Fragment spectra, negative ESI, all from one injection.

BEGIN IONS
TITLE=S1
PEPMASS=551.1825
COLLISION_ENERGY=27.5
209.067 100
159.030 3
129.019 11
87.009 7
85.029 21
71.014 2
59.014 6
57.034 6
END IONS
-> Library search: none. Ranked ion formulas (unconfirmed): C32H27N2O7- 0.25. Fragments with one fitting formula: 129.019 C5H5O4-, 87.009 C3H3O3-, 85.029 C4H5O2-, 59.014 C2H3O2-, 57.034 C3H5O-.

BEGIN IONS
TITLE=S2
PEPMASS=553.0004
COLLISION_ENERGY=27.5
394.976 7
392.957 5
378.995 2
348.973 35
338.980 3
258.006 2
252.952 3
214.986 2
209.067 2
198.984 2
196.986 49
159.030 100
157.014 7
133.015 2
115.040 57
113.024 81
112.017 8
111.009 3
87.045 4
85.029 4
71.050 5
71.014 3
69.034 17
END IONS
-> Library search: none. No formula scored well. Fragments with one fitting formula: 159.030 C6H7O5-, 157.014 C6H5O5-, 115.040 C5H7O3-, 113.024 C5H5O3-, 71.050 C4H7O-, 69.034 C4H5O-.

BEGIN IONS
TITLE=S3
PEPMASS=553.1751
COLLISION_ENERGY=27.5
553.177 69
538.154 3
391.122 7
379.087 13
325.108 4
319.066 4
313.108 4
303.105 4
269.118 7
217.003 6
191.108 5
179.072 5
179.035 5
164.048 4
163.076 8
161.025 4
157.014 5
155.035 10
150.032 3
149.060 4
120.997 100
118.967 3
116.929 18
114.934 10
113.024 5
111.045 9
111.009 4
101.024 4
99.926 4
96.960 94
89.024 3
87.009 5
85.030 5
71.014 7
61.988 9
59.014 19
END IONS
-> Tentative composition C26H33O11S-.
Peak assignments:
  59.014 C2H3O2-
  71.014 C3H3O2-
  85.030 C4H5O2-
  87.009 C3H3O3-
  96.960 HO4S-
  111.009 C5H3O3-
  111.045 C6H7O2-
  113.024 C5H5O3-
  120.997 C3H5O3S-
  149.060 C9H9O2-
  155.035 C7H7O4-
  157.014 C6H5O5-
  163.076 C10H11O2-
  179.035 C9H7O4-
  179.072 C10H11O3-
  191.108 C12H15O2-
  217.003 C4H9O8S-
  269.118 C17H17O3-
  303.105 C17H19O3S-
  313.108 C18H17O5-
  325.108 C19H17O5-
  379.087 C18H19O7S- loss of C8H14O4
  391.122 C20H23O6S- loss of C6H10O5
  553.177 precursor

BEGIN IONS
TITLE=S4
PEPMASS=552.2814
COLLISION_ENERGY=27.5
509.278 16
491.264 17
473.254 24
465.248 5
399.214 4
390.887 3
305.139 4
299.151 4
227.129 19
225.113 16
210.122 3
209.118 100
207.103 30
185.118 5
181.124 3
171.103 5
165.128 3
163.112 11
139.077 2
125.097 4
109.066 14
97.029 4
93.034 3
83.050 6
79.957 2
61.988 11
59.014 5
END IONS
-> Tentative composition C28H42NO10-.
Peak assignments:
  59.014 C2H3O2-
  83.050 C5H7O-
  109.066 C7H9O-
  163.112 C11H15O-
  171.103 C9H15O3-
  185.118 C10H17O3-
  207.103 C12H15O3-
  209.118 C12H17O3-
  225.113 C12H17O4-
  227.129 C12H19O4-
  299.151 C15H23O6-
  305.139 C17H21O5-
  465.248 C25H37O8- loss of C3H5NO2
  473.254 C27H37O7- loss of CH5NO3
  491.264 C27H39O8- loss of CH3NO2

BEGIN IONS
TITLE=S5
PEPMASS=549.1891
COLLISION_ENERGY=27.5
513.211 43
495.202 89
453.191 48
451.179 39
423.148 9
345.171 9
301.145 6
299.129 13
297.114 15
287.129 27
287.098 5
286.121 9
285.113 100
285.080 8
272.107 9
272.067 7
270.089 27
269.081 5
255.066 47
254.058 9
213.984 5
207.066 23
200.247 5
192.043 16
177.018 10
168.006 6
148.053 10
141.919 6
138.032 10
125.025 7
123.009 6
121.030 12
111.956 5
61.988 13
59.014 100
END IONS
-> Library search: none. No formula scored well. Fragments with one fitting formula: 125.025 C6H5O3-, 59.014 C2H3O2-.

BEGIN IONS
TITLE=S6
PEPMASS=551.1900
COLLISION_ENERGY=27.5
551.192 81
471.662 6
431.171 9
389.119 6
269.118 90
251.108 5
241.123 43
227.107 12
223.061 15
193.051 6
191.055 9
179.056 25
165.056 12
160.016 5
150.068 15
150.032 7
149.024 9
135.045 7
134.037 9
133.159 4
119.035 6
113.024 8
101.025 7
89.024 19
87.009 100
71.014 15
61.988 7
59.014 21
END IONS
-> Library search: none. No formula scored well. Fragments with one fitting formula: 119.035 C4H7O4-, 113.024 C5H5O3-, 101.025 C4H5O3-, 89.024 C3H5O3-, 87.009 C3H3O3-, 71.014 C3H3O2-, 59.014 C2H3O2-.

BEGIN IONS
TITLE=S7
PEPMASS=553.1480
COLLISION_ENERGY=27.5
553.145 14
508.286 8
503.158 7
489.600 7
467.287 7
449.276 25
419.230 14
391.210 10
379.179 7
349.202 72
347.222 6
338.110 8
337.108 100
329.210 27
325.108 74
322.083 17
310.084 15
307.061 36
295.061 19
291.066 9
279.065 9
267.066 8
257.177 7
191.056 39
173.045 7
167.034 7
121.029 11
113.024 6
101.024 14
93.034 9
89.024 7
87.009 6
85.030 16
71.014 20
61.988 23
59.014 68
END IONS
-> Tentative composition C26H30ClO11-.
Peak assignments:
  59.014 C2H3O2-
  71.014 C3H3O2-
  85.030 C4H5O2-
  87.009 C3H3O3-
  89.024 C3H5O3-
  93.034 C6H5O-
  101.024 C4H5O3-
  113.024 C5H5O3-
  121.029 C7H5O2-
  167.034 C8H7O4-
  191.056 C7H11O6-
  257.177 C14H25O4-
  267.066 C16H11O4-
  279.065 C11H16ClO6-
  291.066 C18H11O4-
  295.061 C17H11O5-
  310.084 C18H14O5-•
  322.083 C13H19ClO7-•
  325.108 C19H17O5-
  337.108 C20H17O5-
  503.158 C25H27O11- loss of CH3Cl
  553.145 precursor

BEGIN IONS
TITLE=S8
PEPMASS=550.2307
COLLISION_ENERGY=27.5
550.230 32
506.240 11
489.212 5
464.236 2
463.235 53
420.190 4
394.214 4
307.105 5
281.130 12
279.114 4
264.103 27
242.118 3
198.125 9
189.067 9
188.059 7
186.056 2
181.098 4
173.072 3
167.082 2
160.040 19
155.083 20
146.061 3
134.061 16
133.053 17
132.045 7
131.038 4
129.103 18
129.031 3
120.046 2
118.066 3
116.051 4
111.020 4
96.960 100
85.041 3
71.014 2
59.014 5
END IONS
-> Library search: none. No formula scored well. Fragments with one fitting formula: 155.083 C7H11N2O2-, 129.103 C6H13N2O-, 59.014 C2H3O2-.

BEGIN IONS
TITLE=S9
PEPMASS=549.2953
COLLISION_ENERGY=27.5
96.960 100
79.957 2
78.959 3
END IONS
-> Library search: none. Ranked ion formulas (unconfirmed): C23H49O12S- 0.79.

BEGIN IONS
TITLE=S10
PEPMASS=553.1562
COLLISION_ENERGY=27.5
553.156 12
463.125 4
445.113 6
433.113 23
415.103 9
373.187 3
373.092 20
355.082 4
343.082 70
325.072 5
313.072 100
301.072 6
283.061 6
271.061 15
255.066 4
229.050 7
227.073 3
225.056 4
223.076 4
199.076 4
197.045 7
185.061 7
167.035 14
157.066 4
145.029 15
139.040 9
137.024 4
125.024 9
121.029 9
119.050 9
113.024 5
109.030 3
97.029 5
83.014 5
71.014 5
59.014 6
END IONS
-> [M-H]- of C25H30O14; a weak lead is O=C(c1ccccc1)c1c(O)c(C2OC(CO)C(O)C(O)C2O)c(O)c(C2OC(CO)C(O)C(O)C2O)c1O or something close to it.
Peak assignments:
  59.014 C2H3O2-
  71.014 C3H3O2-
  83.014 C4H3O2-
  97.029 C5H5O2-
  113.024 C5H5O3-
  119.050 C8H7O-
  121.029 C7H5O2-
  125.024 C6H5O3-
  139.040 C7H7O3-
  145.029 C9H5O2-
  157.066 C11H9O-
  167.035 C8H7O4-
  185.061 C12H9O2-
  197.045 C9H9O5-
  199.076 C13H11O2-
  229.050 C13H9O4-
  271.061 C15H11O5-
  283.061 C16H11O5-
  301.072 C16H13O6-
  313.072 C17H13O6-
  325.072 C18H13O6-
  343.082 C18H15O7-
  373.092 C19H17O8- loss of C6H12O6
  415.103 C21H19O9- loss of C4H10O5
  433.113 C21H21O10- loss of C4H8O4
  445.113 C22H21O10- loss of C3H8O4
  463.125 C22H23O11- loss of C3H6O3
  553.156 precursor
Possible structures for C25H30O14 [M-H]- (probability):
  O=C(c1ccccc1)c1c(O)c(C2OC(CO)C(O)C(O)C2O)c(O)c(C2OC(CO)C(O)C(O)C2O)c1O: 26%
  other: 74%

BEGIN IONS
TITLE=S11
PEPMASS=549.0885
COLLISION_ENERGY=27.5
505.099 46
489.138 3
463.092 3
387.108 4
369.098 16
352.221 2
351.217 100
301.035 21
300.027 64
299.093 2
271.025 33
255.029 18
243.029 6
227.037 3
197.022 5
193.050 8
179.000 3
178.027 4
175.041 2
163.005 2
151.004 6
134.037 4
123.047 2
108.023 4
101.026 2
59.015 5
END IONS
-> Ion C24H21O15-, likely [M-H]- of C24H22O15; structure open.
Peak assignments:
  59.015 C2H3O2-
  193.050 C10H9O4-
  243.029 C13H7O5-
  300.027 C15H8O7-•
  301.035 C15H9O7-
  369.098 C20H17O7- loss of C4H4O8
  387.108 C20H19O8- loss of C4H2O7
  505.099 C23H21O13- loss of CO2
Possible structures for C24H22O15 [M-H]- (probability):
  Quercetin 3-O-malonylglucoside, O=C(O)CC(=O)OCC1OC(Oc2c(-c3ccc(O)c(O)c3)oc3cc(O)cc(O)c3c2=O)C(O)C(O)C1O: 30%
  O=C(O)CC(=O)OC1C(Oc2c(-c3ccc(O)c(O)c3)oc3cc(O)cc(O)c3c2=O)OC(CO)C(O)C1O: 8%
  O=C(O)CC(=O)OC1C(O)C(CO)OC(Oc2c(-c3ccc(O)c(O)c3)oc3cc(O)cc(O)c3c2=O)C1O: 6%
  other: 56%

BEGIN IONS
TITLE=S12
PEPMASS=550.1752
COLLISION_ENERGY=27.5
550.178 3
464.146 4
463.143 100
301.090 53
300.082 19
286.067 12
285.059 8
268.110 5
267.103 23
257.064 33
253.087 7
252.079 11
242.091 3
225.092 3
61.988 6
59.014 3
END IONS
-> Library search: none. Ranked ion formulas (unconfirmed): C26H32NO10S- 0.69. The first would be C26H33NO10S as [M-H]-. Assuming C26H32NO10S-: main product ions: 463.143 C23H27O8S-, 301.090 C17H17O3S-, 285.059 C16H13O3S-, 267.103 C17H15O3-, 257.064 C15H13O2S-, 253.087 C16H13O3-.

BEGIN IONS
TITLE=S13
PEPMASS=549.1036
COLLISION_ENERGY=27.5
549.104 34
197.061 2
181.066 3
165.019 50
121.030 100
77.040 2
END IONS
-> [M-H]- of C28H22O12; a weak lead is O=C(O)c1ccc(C(=O)OCCOC(=O)c2ccc(C(=O)OCCOC(=O)c3ccc(C(=O)O)cc3)cc2)cc1 or something close to it.
Peak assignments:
  121.030 C7H5O2-
  165.019 C8H5O4-
  549.104 precursor
Possible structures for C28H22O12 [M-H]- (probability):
  O=C(O)c1ccc(C(=O)OCCOC(=O)c2ccc(C(=O)OCCOC(=O)c3ccc(C(=O)O)cc3)cc2)cc1: 38%
  other: 62%

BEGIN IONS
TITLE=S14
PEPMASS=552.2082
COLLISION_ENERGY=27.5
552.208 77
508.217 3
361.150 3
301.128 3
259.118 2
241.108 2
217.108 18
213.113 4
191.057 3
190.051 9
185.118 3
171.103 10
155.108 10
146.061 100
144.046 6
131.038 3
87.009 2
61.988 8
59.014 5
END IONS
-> Tentative composition C26H34NO12-.
Peak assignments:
  59.014 C2H3O2-
  144.046 C9H6NO-
  146.061 C9H8NO-
  155.108 C9H15O2-
  171.103 C9H15O3-
  190.051 C10H8NO3-
  217.108 C10H17O5-
  552.208 precursor

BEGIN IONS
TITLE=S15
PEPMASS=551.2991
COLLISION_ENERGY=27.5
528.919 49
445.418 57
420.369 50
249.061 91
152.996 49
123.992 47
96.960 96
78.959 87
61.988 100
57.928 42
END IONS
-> Tentative composition C26H48O10P-. Much of the strong signal is not assigned to this ion.

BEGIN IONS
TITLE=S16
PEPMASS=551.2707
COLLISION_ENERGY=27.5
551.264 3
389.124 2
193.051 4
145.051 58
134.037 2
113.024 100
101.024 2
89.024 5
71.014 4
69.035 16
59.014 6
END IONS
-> Tentative composition C25H43O13-.
Peak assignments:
  59.014 C2H3O2-
  69.035 C4H5O-
  89.024 C3H5O3-
  113.024 C5H5O3-
  145.051 C6H9O4-

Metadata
Species named by the depositors: Stemona japonica
Instrument: Q Exactive
Data set: Reference metabolome of Stemona japonica, several tissues, redundant spectra removed
